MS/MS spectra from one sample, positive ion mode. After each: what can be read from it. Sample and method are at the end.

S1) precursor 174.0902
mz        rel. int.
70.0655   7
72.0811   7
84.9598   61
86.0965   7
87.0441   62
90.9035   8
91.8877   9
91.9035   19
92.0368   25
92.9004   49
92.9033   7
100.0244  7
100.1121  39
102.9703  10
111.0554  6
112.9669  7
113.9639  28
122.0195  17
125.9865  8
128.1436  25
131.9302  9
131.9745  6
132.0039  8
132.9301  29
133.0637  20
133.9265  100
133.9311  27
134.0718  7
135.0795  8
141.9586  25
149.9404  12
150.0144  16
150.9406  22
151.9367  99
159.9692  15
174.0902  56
Small ions: 134.0718 C7H8N3+, 100.1121 C6H14N+, 86.0965 C5H12N+, 72.0811 C4H10N+, 70.0655 C4H8N+. No formula scored well. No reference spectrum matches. tR 8.3 min.

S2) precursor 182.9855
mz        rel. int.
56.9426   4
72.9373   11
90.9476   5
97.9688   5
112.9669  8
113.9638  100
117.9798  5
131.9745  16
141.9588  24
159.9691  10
Reads as inorganic or metal-containing ion. (p = 0.80). tR 8.3 min.

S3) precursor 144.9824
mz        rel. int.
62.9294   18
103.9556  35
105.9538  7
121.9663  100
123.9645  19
Reads as inorganic or metal-containing ion. (p = 0.80). tR 8.2 min.

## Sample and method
Sample origin: Homo sapiens
Mass spectrometer: Q Exactive
Study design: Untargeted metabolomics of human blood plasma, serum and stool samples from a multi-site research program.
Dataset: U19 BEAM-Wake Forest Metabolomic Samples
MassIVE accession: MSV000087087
